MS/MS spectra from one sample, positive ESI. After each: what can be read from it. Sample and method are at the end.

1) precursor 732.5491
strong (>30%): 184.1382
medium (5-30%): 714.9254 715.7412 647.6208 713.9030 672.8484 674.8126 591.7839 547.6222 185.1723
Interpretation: Best ion formula, uncertain: C40H79NO8P+. A better scan would help confirm this. (p = 0.66). Retention 84.8 min.

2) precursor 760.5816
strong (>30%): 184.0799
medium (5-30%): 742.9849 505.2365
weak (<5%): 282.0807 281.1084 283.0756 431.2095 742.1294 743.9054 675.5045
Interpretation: Composition C42H83NO8P+; not identified further. A better scan would help confirm this. Retention 84.9 min.

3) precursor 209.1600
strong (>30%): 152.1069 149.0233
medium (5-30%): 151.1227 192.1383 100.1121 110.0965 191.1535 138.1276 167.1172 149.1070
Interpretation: Not annotated. Retention 84.2 min.

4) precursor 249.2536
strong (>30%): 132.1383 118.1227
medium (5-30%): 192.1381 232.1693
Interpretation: By mass alone: 132.1383 C7H18NO+, 118.1227 C6H16NO+. Retention 85.3 min.

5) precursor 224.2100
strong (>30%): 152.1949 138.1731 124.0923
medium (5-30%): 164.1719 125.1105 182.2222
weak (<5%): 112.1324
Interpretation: Composition C13H26N3+; not identified further. A better scan would help confirm this. Much of the strong signal is not assigned to this ion. Retention 84.3 min.

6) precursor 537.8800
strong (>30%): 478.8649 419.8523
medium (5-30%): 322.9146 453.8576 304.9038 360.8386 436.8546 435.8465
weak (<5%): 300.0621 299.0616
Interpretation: Likely inorganic or metal-containing ion. (p = 0.80). Retention 83.3 min.

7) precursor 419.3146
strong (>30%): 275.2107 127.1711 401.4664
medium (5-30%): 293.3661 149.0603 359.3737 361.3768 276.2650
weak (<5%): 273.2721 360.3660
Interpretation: Best ion formula, uncertain: C26H43O4+. A better scan would help confirm this. Much of the strong signal is not assigned to this ion. Retention 84.0 min.

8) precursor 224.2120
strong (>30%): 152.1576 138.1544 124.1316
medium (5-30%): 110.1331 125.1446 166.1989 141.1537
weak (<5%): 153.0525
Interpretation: Composition C13H26N3+; not identified further. A better scan would help confirm this. Much of the strong signal is not assigned to this ion. Retention 85.3 min.

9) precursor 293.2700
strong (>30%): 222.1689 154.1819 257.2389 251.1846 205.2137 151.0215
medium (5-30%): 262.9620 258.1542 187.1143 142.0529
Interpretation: Composition C17H33N4+; not identified further. A better scan would help confirm this. Much of the strong signal is not assigned to this ion. Retention 83.6 min.

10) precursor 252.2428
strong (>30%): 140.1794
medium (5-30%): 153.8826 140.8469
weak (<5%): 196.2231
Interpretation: Composition C15H30N3+; not identified further. A better scan would help confirm this. Much of the strong signal is not assigned to this ion. Retention 84.6 min.

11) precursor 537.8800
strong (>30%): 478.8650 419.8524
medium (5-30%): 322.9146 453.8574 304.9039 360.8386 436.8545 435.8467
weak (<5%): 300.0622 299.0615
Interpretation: Likely inorganic or metal-containing ion. (p = 0.80). Retention 85.4 min.

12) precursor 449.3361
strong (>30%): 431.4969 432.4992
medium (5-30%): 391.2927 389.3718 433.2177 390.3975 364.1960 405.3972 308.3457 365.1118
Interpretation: Best ion formula, uncertain: C26H45N2O4+. A better scan would help confirm this. Retention 83.4 min.

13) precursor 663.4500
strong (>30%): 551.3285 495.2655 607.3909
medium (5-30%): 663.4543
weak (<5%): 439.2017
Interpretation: Likely Tris(2,4-di-tert-butylphenyl)phosphate, CC(C)(C)c1ccc(OP(=O)(Oc2ccc(C(C)(C)C)cc2C(C)(C)C)Oc2ccc(C(C)(C)C)cc2C(C)(C)C)c(C(C)(C)C)c1 (C42H63O4P, [M+H]+). Class: Organic phosphoric acids and derivatives. (p = 0.80). Retention 84.1 min.
Candidates for C42H63O4P [M+H]+, with the chance of each: Tris(2,4-di-tert-butylphenyl)phosphate, CC(C)(C)c1ccc(OP(=O)(Oc2ccc(C(C)(C)C)cc2C(C)(C)C)Oc2ccc(C(C)(C)C)cc2C(C)(C)C)c(C(C)(C)C)c1 (80%) | tris(3,5-ditert-butylphenyl) phosphate, CC(C)(C)c1cc(OP(=O)(Oc2cc(C(C)(C)C)cc(C(C)(C)C)c2)Oc2cc(C(C)(C)C)cc(C(C)(C)C)c2)cc(C(C)(C)C)c1 (4%) | something else (16%)
Peak assignments: 495.2655 C30H40O4P+ | 551.3285 C34H48O4P+ | 607.3909 C38H56O4P+ (C4H8 lost) | 663.4543 C42H64O4P+ precursor

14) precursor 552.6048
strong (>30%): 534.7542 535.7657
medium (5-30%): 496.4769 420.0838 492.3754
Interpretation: Likely inorganic or metal-containing ion. (p = 0.65). Retention 84.3 min.

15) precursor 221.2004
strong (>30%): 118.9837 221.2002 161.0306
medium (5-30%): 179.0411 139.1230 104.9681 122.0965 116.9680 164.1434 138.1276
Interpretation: Best ion formula, uncertain: C14H25N2+. Another ion of the same compound would help confirm this. Retention 84.1 min.

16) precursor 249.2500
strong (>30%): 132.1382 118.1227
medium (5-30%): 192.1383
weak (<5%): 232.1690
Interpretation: Not annotated. Retention 84.3 min.

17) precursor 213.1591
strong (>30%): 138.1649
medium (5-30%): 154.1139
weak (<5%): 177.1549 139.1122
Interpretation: Composition C11H21N2O2+; not identified further. A better scan would help confirm this. Much of the strong signal is not assigned to this ion. Retention 84.4 min.

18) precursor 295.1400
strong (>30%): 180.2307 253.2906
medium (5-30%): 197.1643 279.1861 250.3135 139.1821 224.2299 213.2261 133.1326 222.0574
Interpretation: Losses from the precursor: H3PO4 to 197.1643. By mass alone: 133.1326 C6H17N2O+. Retention 84.4 min.

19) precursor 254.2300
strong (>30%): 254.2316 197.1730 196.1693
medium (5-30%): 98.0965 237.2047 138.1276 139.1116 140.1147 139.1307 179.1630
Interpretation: Best ion formula, uncertain: C15H29N2O+. What was isolated is the M+1 isotope of that ion. Retention 85.2 min.

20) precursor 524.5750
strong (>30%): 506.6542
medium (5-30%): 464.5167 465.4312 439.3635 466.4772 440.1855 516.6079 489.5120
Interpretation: Best ion formula, uncertain: C35H74NO+. Retention 84.0 min.

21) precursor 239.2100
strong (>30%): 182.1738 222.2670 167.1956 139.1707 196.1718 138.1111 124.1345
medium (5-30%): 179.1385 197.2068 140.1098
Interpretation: Composition C14H27N2O+; not identified further. A better scan would help confirm this. Much of the strong signal is not assigned to this ion. Retention 84.5 min.

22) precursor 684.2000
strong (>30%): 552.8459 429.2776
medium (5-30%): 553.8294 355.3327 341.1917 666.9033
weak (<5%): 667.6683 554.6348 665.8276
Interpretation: Likely siloxane background ion. A better scan would help confirm this. (p = 0.93). Retention 83.5 min.

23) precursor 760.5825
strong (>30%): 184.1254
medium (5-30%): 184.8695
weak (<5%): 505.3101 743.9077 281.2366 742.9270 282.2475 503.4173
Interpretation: Best ion formula, uncertain: C42H83NO8P+. Class: Glycerophospholipids. (p = 0.83). Retention 83.8 min.

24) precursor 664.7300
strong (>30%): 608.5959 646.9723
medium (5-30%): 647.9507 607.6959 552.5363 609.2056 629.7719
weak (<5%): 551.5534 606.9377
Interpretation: Likely inorganic or metal-containing ion. (p = 0.80). Retention 84.1 min.

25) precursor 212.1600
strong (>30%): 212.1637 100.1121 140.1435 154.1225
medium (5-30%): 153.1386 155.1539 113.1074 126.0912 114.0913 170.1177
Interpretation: No annotation. Retention 83.4 min.

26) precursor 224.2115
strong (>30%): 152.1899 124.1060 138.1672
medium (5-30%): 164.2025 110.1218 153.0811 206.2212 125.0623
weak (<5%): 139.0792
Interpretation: Composition C13H26N3+; not identified further. A better scan would help confirm this. Much of the strong signal is not assigned to this ion. Retention 83.3 min.

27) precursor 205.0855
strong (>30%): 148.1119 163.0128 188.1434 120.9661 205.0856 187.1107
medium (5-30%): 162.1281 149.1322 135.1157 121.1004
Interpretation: No confident match or formula. Retention 85.4 min.

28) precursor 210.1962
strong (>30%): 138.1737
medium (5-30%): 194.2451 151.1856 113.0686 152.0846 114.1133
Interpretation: Composition C12H24N3+; not identified further. A better scan would help confirm this. Much of the strong signal is not assigned to this ion. Retention 83.9 min.

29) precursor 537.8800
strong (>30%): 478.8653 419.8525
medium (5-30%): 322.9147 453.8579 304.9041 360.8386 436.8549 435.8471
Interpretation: Likely inorganic or metal-containing ion. (p = 0.80). Retention 84.4 min.

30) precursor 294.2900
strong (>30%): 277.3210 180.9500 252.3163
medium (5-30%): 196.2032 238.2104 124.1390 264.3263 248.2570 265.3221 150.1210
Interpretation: Composition C18H36N3+; not identified further. A better scan would help confirm this. Much of the strong signal is not assigned to this ion. Retention 83.4 min.

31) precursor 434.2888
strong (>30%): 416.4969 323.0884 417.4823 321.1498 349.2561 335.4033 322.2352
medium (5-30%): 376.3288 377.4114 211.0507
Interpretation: Best ion formula, uncertain: C25H40NO5+. A better scan would help confirm this. Much of the strong signal is not assigned to this ion. Retention 84.5 min.

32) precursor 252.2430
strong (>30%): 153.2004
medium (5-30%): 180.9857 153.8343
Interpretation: Composition C15H30N3+; not identified further. A better scan would help confirm this. Much of the strong signal is not assigned to this ion. Retention 83.6 min.

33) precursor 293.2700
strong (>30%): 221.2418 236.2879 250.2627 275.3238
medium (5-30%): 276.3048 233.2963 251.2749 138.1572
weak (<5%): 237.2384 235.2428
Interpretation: Composition C17H33N4+; not identified further. A better scan would help confirm this. Much of the strong signal is not assigned to this ion. Retention 84.9 min.

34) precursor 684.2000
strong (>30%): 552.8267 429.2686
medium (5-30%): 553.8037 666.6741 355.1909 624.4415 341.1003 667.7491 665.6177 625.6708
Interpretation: Likely siloxane background ion. A better scan would help confirm this. (p = 0.93). Retention 85.0 min.

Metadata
Species: Homo sapiens
Mass spectrometer: LTQ Orbitrap Velos
Method: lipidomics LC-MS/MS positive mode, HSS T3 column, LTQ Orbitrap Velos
Treatment: mock infection
Time: 0 h
Material: primary human airway epithelial cells
Title: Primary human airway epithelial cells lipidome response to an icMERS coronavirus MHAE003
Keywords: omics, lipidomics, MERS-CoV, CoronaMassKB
